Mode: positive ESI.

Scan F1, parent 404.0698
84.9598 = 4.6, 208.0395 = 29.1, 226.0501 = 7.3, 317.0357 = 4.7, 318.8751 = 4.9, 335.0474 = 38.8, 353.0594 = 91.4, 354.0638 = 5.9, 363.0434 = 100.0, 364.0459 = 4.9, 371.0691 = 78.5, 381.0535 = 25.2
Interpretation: Formula candidates: C24H15KNO3+ (78% of fragment height). RT 3.8 min.

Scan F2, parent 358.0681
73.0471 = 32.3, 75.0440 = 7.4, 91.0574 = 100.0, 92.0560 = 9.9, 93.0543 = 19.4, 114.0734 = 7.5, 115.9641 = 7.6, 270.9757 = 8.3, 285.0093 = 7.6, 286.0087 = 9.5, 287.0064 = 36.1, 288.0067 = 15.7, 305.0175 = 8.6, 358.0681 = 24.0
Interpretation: No confident match or formula. RT 8.3 min.

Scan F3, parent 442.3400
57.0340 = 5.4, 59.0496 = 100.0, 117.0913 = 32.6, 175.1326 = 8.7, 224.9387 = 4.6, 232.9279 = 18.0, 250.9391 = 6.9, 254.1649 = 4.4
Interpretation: [M+NH4]+ of C21H44O8, probably PPG (7), CC(O)COC(C)COC(C)COC(C)COC(C)COC(C)COC(C)CO. Likely class: Organooxygen compounds. Estimated probability 0.82. RT 5.4 min.
Candidates for C21H44O8 [M+NH4]+, with the chance of each: 82% PPG (7), CC(O)COC(C)COC(C)COC(C)COC(C)COC(C)COC(C)CO; 3% CC(O)COCC(C)OCC(C)OCC(C)OCC(C)OCC(C)OCC(C)O; 15% none of these
Peaks: 175.1326: C9H19O3+; 117.0913: C6H13O2+; 59.0496: C3H7O+; 57.0340: C3H5O+

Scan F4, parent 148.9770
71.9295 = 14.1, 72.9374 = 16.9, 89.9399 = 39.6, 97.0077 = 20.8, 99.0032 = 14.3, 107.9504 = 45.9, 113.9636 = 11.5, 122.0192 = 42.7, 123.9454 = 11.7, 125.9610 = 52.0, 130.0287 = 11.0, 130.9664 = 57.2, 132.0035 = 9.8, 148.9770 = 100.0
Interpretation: Likely inorganic or metal-containing ion. Estimated probability 0.80. RT 0.4 min.

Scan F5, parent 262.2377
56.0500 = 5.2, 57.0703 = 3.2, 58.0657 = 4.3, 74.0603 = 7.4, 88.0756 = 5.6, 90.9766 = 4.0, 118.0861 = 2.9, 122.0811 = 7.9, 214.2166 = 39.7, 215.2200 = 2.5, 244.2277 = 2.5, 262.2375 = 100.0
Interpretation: Tentatively N,N-bis(2-hydroxyethyl)decan-1-amine oxide, CCCCCCCCCC[N+]([O-])(CCO)CCO or a related isomer (C14H31NO3, [M+H]+). Estimated probability 0.64. RT 5.3 min.
Candidates for C14H31NO3 [M+H]+, with the chance of each: 64% N,N-bis(2-hydroxyethyl)decan-1-amine oxide, CCCCCCCCCC[N+]([O-])(CCO)CCO; 36% none of these
Peaks: 262.2375: C14H32NO3+ (precursor); 244.2277: C14H30NO2+; 214.2166: C13H28NO+; 122.0811: C4H12NO3+; 118.0861: C5H12NO2+; 88.0756: C4H10NO+; 74.0603: C3H8NO+; 58.0657: C3H8N+; 57.0703: C4H9+; 56.0500: C3H6N+

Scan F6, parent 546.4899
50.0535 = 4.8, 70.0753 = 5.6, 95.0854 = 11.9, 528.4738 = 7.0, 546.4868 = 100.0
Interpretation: Ion formula probably C35H64NO3+. Estimated probability 0.64. RT 8.0 min.
Candidates for C35H60O3 [M+NH4]+, with the chance of each: 8% CCCCCCCOC(=O)OC1CCC2(C)C(=CCC3C2CCC2(C)C(C(C)CCCC(C)C)CCC32)C1; 3% CCCCCCCCCCCOC(=O)CCC(C)C1CCC2C3CC=C4CC(O)CCC4(C)C3CCC12C; 89% none of these
Peaks: 546.4868: C35H64NO3+ (precursor); 528.4738: C35H62NO2+; 95.0854: C7H11+

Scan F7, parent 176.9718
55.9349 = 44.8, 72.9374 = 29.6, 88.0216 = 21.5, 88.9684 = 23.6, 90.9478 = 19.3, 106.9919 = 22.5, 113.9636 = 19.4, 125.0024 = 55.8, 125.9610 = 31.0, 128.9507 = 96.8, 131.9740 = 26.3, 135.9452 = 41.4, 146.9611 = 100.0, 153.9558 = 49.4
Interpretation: Likely inorganic or metal-containing ion. Estimated probability 0.80. RT 2.7 min.

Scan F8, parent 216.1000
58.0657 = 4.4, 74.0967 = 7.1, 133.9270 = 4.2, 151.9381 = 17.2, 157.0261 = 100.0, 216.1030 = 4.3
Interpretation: Ion formula probably C11H15NNaO2+. Another ion of the same compound would help confirm this. Estimated probability 0.63. RT 0.3 min.
Peaks: 157.0261: C8H6NaO2+; 74.0967: C4H12N+; 58.0657: C3H8N+

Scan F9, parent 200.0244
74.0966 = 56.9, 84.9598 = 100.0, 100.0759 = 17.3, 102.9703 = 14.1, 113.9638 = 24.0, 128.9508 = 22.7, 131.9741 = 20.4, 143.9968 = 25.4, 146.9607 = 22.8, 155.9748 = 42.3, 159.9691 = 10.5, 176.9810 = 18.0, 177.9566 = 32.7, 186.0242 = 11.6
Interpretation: Likely inorganic or metal-containing ion. Estimated probability 0.80. RT 0.4 min.

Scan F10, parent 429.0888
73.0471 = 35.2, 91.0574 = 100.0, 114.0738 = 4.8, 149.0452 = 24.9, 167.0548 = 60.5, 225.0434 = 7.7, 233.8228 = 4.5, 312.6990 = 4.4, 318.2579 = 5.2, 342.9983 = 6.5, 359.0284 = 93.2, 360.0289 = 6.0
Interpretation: Likely siloxane background ion. Estimated probability 0.95. RT 7.3 min.

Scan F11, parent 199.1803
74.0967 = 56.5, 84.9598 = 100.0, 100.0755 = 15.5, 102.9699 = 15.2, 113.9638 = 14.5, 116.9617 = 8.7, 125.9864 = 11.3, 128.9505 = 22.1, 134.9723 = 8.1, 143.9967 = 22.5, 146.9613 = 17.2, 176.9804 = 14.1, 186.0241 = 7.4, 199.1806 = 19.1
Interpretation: The ion is C11H23N2O+. This scan alone may not settle the call. Much of the strong signal is not assigned to this ion. RT 0.4 min.

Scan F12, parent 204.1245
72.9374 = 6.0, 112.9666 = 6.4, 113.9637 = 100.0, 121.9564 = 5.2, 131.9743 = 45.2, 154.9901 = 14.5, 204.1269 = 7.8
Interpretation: Ion formula probably C10H14N5+. This spectrum alone may not be enough to confirm it. Much of the strong signal is not assigned to this ion. RT 7.7 min.

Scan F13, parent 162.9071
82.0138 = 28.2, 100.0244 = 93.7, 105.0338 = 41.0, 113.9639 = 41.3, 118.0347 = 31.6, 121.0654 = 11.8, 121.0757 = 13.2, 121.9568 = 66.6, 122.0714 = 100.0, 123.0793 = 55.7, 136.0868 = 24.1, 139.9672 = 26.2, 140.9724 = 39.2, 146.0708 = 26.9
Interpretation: No annotation. RT 8.2 min.

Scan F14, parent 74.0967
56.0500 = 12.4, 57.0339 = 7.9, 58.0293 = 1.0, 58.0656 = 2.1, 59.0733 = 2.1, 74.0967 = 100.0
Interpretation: Ion C4H12N+, likely [M+H]+ of C4H11N; structure open. RT 6.5 min.

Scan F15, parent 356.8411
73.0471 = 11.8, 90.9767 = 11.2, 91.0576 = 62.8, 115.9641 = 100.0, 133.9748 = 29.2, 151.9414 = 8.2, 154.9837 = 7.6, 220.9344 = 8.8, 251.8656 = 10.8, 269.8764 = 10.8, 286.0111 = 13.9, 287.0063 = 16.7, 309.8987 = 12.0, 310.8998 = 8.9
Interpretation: Likely inorganic or metal-containing ion. Estimated probability 0.80. RT 8.2 min.

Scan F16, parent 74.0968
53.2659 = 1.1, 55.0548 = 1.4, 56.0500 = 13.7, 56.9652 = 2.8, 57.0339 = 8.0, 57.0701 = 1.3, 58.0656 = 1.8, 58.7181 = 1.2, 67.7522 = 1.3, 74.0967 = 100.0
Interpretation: Ion C4H12N+, likely [M+H]+ of C4H11N; structure open. RT 4.8 min.

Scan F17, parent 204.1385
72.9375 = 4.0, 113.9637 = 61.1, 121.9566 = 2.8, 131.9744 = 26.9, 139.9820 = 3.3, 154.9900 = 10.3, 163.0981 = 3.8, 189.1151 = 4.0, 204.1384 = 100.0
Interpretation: Ion formula probably C13H18NO+. This spectrum alone may not be enough to confirm it. RT 7.1 min.

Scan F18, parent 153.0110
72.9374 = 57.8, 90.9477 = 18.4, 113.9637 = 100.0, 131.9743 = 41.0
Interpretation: Likely inorganic or metal-containing ion. Estimated probability 0.80. RT 7.6 min.

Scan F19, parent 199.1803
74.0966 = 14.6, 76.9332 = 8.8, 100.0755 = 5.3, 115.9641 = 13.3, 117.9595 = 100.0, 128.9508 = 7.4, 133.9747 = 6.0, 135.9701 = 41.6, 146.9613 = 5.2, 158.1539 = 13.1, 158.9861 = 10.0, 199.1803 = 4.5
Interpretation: Ion formula probably C11H23N2O+. Much of the strong signal is not assigned to this ion. RT 8.3 min.

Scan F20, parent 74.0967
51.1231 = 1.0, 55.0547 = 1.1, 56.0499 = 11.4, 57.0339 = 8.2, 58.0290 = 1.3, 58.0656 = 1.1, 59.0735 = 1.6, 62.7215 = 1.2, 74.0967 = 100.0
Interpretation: Ion C4H12N+, likely [M+H]+ of C4H11N; structure open. RT 5.5 min.

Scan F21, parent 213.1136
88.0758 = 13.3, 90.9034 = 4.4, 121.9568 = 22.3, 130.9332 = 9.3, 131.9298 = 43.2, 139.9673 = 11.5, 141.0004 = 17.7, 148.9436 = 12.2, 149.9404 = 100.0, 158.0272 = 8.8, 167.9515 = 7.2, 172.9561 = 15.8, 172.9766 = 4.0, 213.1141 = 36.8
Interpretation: Likely inorganic or metal-containing ion. Estimated probability 0.80. RT 8.0 min.

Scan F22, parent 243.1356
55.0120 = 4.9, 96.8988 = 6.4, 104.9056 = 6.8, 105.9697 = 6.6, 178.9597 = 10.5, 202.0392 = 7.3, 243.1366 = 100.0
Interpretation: Ion formula probably C14H20NaO2+. Another ion of the same compound would help confirm this. RT 7.1 min.

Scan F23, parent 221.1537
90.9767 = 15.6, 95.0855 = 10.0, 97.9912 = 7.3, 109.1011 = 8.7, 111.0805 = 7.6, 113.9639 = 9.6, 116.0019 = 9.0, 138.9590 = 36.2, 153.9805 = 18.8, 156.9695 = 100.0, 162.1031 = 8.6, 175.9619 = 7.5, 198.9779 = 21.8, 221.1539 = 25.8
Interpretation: Ion formula probably C14H21O2+. Much of the strong signal is not assigned to this ion. RT 7.8 min.

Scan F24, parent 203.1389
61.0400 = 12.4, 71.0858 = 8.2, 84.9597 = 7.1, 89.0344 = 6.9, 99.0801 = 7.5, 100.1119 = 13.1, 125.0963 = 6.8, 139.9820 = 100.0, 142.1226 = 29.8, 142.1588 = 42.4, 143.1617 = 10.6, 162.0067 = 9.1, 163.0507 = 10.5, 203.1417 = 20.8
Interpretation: Ion formula probably C9H19N2O3+. This spectrum alone may not be enough to confirm it. Much of the strong signal is not assigned to this ion. RT 3.5 min.

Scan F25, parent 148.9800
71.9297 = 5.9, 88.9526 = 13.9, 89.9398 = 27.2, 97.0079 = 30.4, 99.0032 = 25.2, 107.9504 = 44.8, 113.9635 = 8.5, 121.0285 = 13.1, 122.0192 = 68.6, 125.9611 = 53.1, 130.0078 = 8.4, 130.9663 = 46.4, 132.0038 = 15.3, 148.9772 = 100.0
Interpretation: Likely inorganic or metal-containing ion. Estimated probability 0.80. RT 3.9 min.

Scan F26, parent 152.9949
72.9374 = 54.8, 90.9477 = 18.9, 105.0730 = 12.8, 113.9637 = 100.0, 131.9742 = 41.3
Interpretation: Likely inorganic or metal-containing ion. Estimated probability 0.80. RT 5.8 min.

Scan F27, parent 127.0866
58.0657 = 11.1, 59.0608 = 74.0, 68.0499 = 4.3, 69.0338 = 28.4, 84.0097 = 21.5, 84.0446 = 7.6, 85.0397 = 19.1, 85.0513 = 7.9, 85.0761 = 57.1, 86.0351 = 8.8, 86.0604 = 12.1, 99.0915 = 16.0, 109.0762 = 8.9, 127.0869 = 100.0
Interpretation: Tentatively 2,4-dimethyl-4,5-dihydro-1H-pyrimidin-6-one, CC1=NC(C)CC(=O)N1 (C6H10N2O, [M+H]+). Estimated probability 0.62. RT 8.4 min.
Candidates for C6H10N2O [M+H]+, with the chance of each: 62% 2,4-dimethyl-4,5-dihydro-1H-pyrimidin-6-one, CC1=NC(C)CC(=O)N1; 4% 2-methyl-1,4,5,6-tetrahydro-1,3-diazepin-7-one, CC1=NCCCC(=O)N1; 34% none of these
Peaks: 127.0869: C6H11N2O+ (precursor); 109.0762: C6H9N2+; 99.0915: C5H11N2+; 86.0604: C4H8NO+; 85.0761: C4H9N2+; 85.0397: C3H5N2O+; 84.0446: C4H6NO+; 69.0338: C4H5O+; 68.0499: C4H6N+; 59.0608: C2H7N2+; 58.0657: C3H8N+

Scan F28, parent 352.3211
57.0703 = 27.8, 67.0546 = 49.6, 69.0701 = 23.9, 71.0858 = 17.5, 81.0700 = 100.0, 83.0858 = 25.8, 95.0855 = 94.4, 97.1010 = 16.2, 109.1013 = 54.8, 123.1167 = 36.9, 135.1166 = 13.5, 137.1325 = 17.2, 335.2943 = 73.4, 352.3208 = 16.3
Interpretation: Tentatively the lipid FA 22:3 (C22H38O2, [M+NH4]+). Estimated probability 0.51. RT 8.3 min.
Peaks: 352.3208: C22H42NO2+ (precursor); 335.2943: C22H39O2+; 137.1325: C10H17+; 135.1166: C10H15+; 123.1167: C9H15+; 109.1013: C8H13+; 97.1010: C7H13+; 95.0855: C7H11+; 83.0858: C6H11+; 81.0700: C6H9+; 71.0858: C5H11+; 69.0701: C5H9+; 67.0546: C5H7+; 57.0703: C4H9+

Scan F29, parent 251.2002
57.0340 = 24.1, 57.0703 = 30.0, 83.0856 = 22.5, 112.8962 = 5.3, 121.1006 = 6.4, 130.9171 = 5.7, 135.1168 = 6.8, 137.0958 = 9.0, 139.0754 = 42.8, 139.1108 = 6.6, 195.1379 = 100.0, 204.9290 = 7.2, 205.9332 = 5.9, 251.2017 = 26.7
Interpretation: Ion C16H27O2+, likely [M+H]+ of C16H26O2; structure open. Estimated probability 0.88. RT 7.5 min.
Candidates for C16H26O2 [M+H]+, with the chance of each: 10% 2,6-ditert-butyl-4-methoxy-4-methylcyclohexa-2,5-dien-1-one, COC1(C)C=C(C(C)(C)C)C(=O)C(C(C)(C)C)=C1; 6% 1,4-ditert-butyl-2,5-dimethoxybenzene, COc1cc(C(C)(C)C)c(OC)cc1C(C)(C)C; 84% none of these
Peaks: 251.2017: C16H27O2+ (precursor); 195.1379: C12H19O2+; 139.1108: C9H15O+; 139.0754: C8H11O2+; 137.0958: C9H13O+; 135.1168: C10H15+; 121.1006: C9H13+; 83.0856: C6H11+; 57.0703: C4H9+; 57.0340: C3H5O+

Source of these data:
Mass spectrometer: Q Exactive
Sample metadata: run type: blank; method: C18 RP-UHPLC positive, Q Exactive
Title: cheese cultures - Jan 2018
